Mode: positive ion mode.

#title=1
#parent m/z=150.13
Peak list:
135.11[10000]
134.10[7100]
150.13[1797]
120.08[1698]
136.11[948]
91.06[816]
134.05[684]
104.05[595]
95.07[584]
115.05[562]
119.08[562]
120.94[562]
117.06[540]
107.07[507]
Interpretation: Tentative composition C10H16N+. Confidence 0.90. Eluted at 4.3 min.

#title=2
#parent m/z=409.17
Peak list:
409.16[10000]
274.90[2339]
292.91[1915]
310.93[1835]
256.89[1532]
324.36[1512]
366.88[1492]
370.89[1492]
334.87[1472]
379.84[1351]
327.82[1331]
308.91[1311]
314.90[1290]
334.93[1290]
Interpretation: Tentative composition C22H26NaO6+. Another ion of the same compound would help confirm this. Eluted at 5.1 min.

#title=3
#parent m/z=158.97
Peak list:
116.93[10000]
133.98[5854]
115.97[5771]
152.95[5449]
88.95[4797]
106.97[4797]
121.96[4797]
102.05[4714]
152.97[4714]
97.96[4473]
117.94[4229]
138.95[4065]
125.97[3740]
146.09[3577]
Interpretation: Likely inorganic or metal-containing ion. Confidence 0.65. Eluted at 4.9 min.

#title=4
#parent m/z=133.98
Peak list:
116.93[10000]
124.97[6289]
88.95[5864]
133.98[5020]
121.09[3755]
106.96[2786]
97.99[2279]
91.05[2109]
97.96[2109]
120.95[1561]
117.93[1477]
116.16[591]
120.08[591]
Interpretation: Likely inorganic or metal-containing ion. Confidence 0.80. Eluted at 5.0 min.

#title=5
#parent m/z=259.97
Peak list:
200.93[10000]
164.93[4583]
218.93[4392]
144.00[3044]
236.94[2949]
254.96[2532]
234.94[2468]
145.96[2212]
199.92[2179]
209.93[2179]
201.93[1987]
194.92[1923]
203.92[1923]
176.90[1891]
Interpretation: Likely inorganic or metal-containing ion. Confidence 0.65. Eluted at 4.5 min.

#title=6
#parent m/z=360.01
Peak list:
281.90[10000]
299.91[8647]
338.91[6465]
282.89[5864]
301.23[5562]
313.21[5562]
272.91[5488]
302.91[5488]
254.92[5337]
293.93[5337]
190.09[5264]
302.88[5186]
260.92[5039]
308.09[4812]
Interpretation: Likely inorganic or metal-containing ion. Confidence 0.65. Eluted at 4.9 min.

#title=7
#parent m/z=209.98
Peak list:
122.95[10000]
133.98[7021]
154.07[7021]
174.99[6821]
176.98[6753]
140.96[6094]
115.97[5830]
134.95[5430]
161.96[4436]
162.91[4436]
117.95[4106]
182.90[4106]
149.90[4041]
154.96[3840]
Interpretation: Likely inorganic or metal-containing ion. Confidence 0.65. Eluted at 5.0 min.

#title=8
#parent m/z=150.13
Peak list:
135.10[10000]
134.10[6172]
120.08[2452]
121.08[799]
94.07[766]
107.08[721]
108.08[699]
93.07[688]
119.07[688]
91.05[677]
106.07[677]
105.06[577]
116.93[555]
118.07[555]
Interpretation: Ion formula C10H16N+; adduct and structure open. This scan alone may not settle the call. Confidence 0.96. Eluted at 4.8 min.

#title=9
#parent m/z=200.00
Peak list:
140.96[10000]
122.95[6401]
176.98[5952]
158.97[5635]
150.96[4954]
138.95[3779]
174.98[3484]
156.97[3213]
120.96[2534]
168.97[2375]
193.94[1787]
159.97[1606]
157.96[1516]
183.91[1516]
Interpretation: Likely inorganic or metal-containing ion. Confidence 0.80. Eluted at 4.6 min.

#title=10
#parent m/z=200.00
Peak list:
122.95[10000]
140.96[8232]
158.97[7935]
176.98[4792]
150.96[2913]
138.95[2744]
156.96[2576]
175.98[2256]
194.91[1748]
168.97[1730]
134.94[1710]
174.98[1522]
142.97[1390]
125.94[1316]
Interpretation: Likely inorganic or metal-containing ion. Confidence 0.80. Eluted at 5.1 min.

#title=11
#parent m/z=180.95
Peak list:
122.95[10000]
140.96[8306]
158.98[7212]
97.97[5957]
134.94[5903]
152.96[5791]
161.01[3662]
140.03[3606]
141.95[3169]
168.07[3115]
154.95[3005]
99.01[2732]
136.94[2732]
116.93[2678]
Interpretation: Likely inorganic or metal-containing ion. Confidence 0.65. Eluted at 4.2 min.

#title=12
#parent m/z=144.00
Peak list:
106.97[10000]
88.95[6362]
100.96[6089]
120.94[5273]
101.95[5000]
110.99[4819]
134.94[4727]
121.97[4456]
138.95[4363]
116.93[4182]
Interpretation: Likely inorganic or metal-containing ion. Confidence 0.65. Eluted at 4.9 min.

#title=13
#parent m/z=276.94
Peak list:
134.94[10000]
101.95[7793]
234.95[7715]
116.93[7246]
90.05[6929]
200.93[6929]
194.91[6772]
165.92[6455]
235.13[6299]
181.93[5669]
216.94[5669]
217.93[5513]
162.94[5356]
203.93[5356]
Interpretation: Likely inorganic or metal-containing ion. Confidence 0.65. Eluted at 4.6 min.

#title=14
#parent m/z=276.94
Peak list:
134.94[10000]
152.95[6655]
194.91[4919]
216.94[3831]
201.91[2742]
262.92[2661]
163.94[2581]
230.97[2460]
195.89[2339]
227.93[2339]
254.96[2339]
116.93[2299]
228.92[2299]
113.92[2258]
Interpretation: Likely inorganic or metal-containing ion. Confidence 0.65. Eluted at 5.0 min.

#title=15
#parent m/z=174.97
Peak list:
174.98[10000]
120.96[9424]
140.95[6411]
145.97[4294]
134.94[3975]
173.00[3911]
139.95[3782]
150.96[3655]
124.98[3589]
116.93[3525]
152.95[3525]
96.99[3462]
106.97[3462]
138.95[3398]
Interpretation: Likely inorganic or metal-containing ion. Confidence 0.65. Eluted at 4.9 min.

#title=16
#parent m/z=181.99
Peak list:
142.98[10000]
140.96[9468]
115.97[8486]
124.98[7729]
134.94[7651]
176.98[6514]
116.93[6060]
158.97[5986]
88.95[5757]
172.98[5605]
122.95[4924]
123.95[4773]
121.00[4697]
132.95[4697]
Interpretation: Likely inorganic or metal-containing ion. Confidence 0.65. Eluted at 4.8 min.

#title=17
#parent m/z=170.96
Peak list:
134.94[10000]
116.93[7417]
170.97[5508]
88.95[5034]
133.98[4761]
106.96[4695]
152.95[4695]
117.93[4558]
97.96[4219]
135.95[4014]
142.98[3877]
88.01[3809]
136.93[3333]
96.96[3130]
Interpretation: Likely inorganic or metal-containing ion. Confidence 0.65. Eluted at 5.0 min.

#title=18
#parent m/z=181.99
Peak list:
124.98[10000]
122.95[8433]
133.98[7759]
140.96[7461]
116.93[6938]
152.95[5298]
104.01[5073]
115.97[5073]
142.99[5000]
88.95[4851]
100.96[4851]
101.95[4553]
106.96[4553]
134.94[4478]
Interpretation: Likely inorganic or metal-containing ion. Confidence 0.65. Eluted at 4.2 min.

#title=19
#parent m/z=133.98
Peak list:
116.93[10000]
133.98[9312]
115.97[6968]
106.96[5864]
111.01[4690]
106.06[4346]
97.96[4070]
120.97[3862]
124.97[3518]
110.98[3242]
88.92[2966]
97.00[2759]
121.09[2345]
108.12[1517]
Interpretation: Likely inorganic or metal-containing ion. Confidence 0.65. Eluted at 4.4 min.

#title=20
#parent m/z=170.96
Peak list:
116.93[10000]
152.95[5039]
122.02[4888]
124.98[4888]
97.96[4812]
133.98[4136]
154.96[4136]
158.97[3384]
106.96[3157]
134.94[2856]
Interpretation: Likely inorganic or metal-containing ion. Confidence 0.65. Eluted at 4.4 min.

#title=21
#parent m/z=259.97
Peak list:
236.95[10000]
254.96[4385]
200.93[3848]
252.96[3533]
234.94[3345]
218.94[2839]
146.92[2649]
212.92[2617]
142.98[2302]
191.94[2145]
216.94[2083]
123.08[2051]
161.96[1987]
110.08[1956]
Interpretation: Likely inorganic or metal-containing ion. Confidence 0.65. Eluted at 4.2 min.

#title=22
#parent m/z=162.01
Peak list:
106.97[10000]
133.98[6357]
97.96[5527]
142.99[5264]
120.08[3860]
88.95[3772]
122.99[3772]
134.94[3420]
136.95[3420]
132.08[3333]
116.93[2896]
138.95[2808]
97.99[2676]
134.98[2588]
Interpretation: Likely inorganic or metal-containing ion. Confidence 0.65. Eluted at 4.6 min.

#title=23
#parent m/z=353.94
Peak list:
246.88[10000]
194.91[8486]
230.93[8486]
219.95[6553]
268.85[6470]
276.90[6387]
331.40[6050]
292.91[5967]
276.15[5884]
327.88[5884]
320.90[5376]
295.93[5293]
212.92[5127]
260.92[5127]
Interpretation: Likely inorganic or metal-containing ion. Confidence 0.65. Eluted at 4.5 min.

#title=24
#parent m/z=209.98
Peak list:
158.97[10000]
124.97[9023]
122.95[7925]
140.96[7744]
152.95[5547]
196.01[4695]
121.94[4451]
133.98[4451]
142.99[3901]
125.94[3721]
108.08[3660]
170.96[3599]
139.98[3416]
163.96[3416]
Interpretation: Likely inorganic or metal-containing ion. Confidence 0.65. Eluted at 4.6 min.

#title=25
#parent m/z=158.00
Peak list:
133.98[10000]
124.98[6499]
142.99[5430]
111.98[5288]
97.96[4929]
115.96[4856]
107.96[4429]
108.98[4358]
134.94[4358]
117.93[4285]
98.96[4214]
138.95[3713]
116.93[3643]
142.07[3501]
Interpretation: Likely inorganic or metal-containing ion. Confidence 0.65. Eluted at 5.0 min.

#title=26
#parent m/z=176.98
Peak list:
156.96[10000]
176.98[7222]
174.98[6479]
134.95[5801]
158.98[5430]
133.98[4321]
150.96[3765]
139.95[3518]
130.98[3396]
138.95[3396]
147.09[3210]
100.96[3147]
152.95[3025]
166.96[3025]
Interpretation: Likely inorganic or metal-containing ion. Confidence 0.65. Eluted at 4.6 min.

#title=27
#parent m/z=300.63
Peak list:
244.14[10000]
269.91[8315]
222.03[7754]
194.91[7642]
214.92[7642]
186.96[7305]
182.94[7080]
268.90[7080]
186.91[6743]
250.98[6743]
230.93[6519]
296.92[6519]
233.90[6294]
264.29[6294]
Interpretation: Likely inorganic or metal-containing ion. Confidence 0.65. Eluted at 4.7 min.

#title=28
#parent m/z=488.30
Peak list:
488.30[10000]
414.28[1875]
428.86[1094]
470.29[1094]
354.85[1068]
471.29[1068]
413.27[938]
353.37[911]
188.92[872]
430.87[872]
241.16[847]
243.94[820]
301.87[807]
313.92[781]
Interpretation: Ion formula C26H43NNaO6+; adduct and structure open. Another ion of the same compound would help confirm this. Eluted at 4.7 min.

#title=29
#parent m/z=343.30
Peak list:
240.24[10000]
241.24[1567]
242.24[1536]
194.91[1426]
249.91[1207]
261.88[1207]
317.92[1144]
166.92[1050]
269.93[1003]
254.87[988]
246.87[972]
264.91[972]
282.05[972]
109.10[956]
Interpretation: Tentative composition C19H39N2O3+. This scan alone may not settle the call. Eluted at 5.1 min.

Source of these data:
Sample origin: Homo sapiens
Mass spectrometer: maXis
Preparation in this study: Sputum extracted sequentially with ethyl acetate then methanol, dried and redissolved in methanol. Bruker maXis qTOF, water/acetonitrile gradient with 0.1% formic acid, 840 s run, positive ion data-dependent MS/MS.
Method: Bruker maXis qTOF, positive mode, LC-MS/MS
Extract: ethyl acetate then methanol
Material: sputum
Clinical group: cystic fibrosis
Dataset: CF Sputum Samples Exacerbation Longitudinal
